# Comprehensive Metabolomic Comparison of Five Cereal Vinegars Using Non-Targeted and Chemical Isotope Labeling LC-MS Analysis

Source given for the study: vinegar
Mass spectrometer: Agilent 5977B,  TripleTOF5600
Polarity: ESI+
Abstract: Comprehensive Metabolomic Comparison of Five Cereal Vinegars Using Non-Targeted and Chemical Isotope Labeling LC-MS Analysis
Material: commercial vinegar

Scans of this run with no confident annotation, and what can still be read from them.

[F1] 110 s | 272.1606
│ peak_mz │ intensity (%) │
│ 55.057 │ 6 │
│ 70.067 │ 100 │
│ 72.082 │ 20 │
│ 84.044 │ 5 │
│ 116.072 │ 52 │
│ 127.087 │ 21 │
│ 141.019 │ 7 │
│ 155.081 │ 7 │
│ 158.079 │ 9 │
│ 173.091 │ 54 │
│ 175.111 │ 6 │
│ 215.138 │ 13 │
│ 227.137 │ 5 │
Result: C12H22N3O4+; most likely C12H21N3O4 as [M+H]+. No structure assigned. Confidence 0.97.
Assigned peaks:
- 227.137: C11H19N2O3+ loss of CH3NO
- 215.138: C10H19N2O3+ loss of C2H3NO
- 173.091: C7H13N2O3+ loss of C5H9NO
- 155.081: C7H11N2O2+ loss of C5H11NO2
- 141.019: C6H5O4+ loss of C6H17N3
- 127.087: C6H11N2O+ loss of C6H11NO3
- 116.072: C5H10NO2+ loss of C7H12N2O2
- 84.044: C4H6NO+ loss of C8H16N2O3
Possible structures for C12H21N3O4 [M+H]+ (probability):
- Val-Gly-Pro, CC(C)C(N)C(=O)NCC(=O)N1CCCC1C(=O)O 0.18
- Gly-Val-Pro, CC(C)C(NC(=O)CN)C(=O)N1CCCC1C(=O)O 0.07
- not listed 0.75

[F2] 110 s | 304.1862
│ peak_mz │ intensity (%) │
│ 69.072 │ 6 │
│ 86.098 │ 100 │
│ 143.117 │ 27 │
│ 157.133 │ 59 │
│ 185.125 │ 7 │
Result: The ion is C13H26N3O5+. This scan alone may not settle the call.

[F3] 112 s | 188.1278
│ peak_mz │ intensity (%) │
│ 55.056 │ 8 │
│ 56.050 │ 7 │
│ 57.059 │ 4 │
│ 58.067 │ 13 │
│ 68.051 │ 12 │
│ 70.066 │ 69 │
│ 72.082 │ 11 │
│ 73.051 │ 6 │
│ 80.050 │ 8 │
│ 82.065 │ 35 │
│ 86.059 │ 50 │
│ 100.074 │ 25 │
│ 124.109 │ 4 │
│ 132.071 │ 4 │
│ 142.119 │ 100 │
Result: C9H18NO3+; most likely C9H17NO3 as [M+H]+. No structure assigned. Class: Carboxylic acids and derivatives. Confidence 0.90.
Assigned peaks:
- 86.059: C4H8NO+ loss of C5H10O2
- 82.065: C5H8N+ loss of C4H10O3
- 80.050: C5H6N+ loss of C4H12O3
- 72.082: C4H10N+ loss of C5H8O3
- 70.066: C4H8N+ loss of C5H10O3
- 56.050: C3H6N+ loss of C6H12O3

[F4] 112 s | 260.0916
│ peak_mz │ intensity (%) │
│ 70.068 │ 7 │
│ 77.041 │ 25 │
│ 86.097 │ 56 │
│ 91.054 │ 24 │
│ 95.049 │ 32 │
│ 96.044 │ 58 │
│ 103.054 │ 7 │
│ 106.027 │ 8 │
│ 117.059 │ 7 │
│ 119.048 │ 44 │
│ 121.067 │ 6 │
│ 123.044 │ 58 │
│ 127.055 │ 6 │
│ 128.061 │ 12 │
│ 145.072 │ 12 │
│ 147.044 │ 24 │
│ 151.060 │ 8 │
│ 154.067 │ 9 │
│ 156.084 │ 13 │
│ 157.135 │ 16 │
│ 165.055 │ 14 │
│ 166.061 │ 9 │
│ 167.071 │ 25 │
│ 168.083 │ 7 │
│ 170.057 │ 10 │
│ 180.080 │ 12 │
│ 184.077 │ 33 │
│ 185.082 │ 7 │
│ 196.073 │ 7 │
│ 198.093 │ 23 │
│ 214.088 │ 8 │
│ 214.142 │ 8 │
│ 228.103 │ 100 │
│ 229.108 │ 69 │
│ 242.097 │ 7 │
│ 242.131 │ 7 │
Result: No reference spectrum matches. No formula scored well. Small ions: 127.055 C10H7+, 91.054 C7H7+, 86.097 C5H12N+.

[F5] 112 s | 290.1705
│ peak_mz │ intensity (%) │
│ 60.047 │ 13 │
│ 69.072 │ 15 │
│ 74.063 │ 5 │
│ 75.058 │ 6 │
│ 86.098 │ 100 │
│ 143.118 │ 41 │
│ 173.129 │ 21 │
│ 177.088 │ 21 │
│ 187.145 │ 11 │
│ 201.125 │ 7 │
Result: Best ion formula, uncertain: C12H24N3O5+. Another ion of the same compound would help confirm this. Some main peaks are unassigned, so the spectrum may be mixed.

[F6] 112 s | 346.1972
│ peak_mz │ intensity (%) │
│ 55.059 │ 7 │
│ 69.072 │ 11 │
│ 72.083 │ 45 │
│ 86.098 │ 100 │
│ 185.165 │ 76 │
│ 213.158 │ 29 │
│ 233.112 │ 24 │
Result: The ion is C15H28N3O6+. This scan alone may not settle the call. Some main peaks are unassigned, so the spectrum may be mixed.

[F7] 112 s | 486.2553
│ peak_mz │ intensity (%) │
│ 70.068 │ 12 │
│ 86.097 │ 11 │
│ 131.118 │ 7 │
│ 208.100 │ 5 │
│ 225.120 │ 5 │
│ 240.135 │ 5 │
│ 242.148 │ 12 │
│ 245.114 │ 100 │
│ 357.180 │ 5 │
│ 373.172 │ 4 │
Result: C21H36N5O8+; most likely C21H35N5O8 as [M+H]+. No structure assigned. This scan alone may not settle the call. Confidence 0.90.
Assigned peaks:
- 373.172: C15H25N4O7+ loss of C6H11NO
- 357.180: C20H25N2O4+ loss of CH11N3O4
- 245.114: C10H17N2O5+
- 242.148: C6H20N5O5+
- 225.120: C6H17N4O5+
- 131.118: C6H15N2O+
- 86.097: C5H12N+

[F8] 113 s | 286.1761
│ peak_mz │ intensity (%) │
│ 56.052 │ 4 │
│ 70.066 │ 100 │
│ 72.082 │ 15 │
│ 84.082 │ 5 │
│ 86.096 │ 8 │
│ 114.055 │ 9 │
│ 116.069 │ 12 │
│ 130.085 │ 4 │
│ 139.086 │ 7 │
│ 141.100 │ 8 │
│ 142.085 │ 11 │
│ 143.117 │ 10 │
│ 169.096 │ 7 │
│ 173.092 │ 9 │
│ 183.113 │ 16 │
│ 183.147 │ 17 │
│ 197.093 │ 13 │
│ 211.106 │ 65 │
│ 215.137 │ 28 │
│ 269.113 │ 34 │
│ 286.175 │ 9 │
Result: The ion is C13H24N3O4+. This scan alone may not settle the call.
